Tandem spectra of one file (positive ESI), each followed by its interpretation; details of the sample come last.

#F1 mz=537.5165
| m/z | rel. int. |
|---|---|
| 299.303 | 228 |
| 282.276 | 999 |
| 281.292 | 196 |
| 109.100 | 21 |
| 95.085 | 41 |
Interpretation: Not annotated. Eluted at 3453 s.

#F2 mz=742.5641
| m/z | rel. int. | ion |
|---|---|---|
| 742.563 | 281 | C40H82NNaO7P+ precursor |
| 683.491 | 999 | C37H73NaO7P+ |
| 682.475 | 34 |  |
| 559.500 | 116 | C35H68NaO3+ |
| 537.518 | 391 | C35H69O3+ |
| 184.071 | 142 |  |
| 146.980 | 255 | C2H5NaO4P+ |
Interpretation: Tentative composition C40H82NNaO7P+. Likely class: Glycerophospholipids. Eluted at 3464 s.

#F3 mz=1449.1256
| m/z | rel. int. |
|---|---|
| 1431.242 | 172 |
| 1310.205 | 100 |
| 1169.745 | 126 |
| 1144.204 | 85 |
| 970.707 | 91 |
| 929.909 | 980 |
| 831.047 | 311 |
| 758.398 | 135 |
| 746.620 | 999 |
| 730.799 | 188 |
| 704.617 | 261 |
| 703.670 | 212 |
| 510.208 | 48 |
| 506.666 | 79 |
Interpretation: Tentative composition C80H160N3O14P2+. This ion alone may not settle the call. Some main peaks are unassigned, so the spectrum may be mixed. Eluted at 3475 s.

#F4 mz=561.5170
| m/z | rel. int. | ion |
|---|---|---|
| 561.516 | 123 | C37H69O3+ precursor |
| 543.505 | 54 |  |
| 331.835 | 26 |  |
| 326.376 | 23 |  |
| 326.265 | 29 |  |
| 305.804 | 28 |  |
| 279.265 | 999 | C19H35O+ |
| 265.248 | 35 |  |
| 220.240 | 26 |  |
| 213.909 | 21 |  |
| 198.078 | 25 |  |
| 159.031 | 25 |  |
| 149.130 | 160 | C11H17+ |
| 142.131 | 23 |  |
| 135.115 | 349 | C10H15+ |
| 123.115 | 148 | C9H15+ |
| 121.100 | 427 | C9H13+ |
| 111.116 | 122 | C8H15+ |
| 111.079 | 52 | C7H11O+ |
| 109.100 | 333 | C8H13+ |
| 107.084 | 263 | C8H11+ |
| 104.124 | 28 |  |
| 97.100 | 227 | C7H13+ |
| 97.064 | 248 | C6H9O+ |
| 95.084 | 575 | C7H11+ |
| 93.069 | 324 | C7H9+ |
| 91.053 | 37 |  |
Interpretation: C37H69O3+; most likely C37H68O3 as [M+H]+. No structure assigned. Eluted at 3483 s.

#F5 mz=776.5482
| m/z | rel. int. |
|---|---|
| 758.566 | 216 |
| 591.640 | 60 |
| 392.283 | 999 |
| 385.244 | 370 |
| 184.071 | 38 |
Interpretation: Tentative composition C43H80NNaO7P+. This ion alone may not settle the call. Eluted at 3498 s.

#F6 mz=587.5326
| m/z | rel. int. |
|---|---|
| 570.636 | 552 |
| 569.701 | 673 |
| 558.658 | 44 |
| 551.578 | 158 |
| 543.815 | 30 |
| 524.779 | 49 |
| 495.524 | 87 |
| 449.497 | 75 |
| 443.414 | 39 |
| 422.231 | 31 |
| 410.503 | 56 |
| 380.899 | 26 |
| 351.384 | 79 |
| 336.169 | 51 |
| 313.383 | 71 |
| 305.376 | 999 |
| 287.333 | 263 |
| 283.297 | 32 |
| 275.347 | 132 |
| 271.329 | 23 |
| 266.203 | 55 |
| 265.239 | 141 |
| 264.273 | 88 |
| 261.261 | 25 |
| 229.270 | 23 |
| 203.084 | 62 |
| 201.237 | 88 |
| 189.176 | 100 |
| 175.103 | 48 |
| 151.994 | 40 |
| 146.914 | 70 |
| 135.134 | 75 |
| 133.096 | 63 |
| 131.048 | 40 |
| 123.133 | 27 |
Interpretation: Tentative composition C39H71O3+. This scan alone may not settle the call. Some main peaks are unassigned, so the spectrum may be mixed. Eluted at 3499 s.

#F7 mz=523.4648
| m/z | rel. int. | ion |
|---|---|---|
| 523.466 | 999 | C33H63O4+ precursor |
| 239.234 | 124 | C16H31O+ |
| 221.224 | 21 | C16H29+ |
| 211.203 | 180 | C14H27O+ |
| 193.192 | 31 | C14H25+ |
| 184.071 | 17 |  |
| 165.162 | 15 |  |
| 151.146 | 37 | C11H19+ |
| 137.131 | 117 | C10H17+ |
| 125.131 | 24 | C9H17+ |
| 123.116 | 215 | C9H15+ |
| 111.116 | 114 | C8H15+ |
| 109.100 | 345 | C8H13+ |
| 99.079 | 11 |  |
| 97.100 | 143 | C7H13+ |
| 95.085 | 480 | C7H11+ |
Interpretation: Tentative composition C33H63O4+. Eluted at 3504 s.

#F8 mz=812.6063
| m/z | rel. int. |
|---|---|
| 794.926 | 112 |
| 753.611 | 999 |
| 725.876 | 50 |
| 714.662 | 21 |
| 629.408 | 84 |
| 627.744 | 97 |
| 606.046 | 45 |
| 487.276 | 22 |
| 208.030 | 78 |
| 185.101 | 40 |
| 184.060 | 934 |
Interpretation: Tentative composition C44H88NNaO8P+. Eluted at 3531 s.

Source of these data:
Organism or sample type: Homo sapiens
Acquired on: LTQ Orbitrap Velos
This injection: treatment: pandemic H1N1 influenza virus (Cal04); method: lipidomics LC-MS/MS, positive mode, C18 column, LTQ Orbitrap Velos; extract: MPLEx chloroform/methanol, organic phase (lipids); material: cultured lung cells, lipid extract; strain: Calu-3; time: 12 h
Dataset: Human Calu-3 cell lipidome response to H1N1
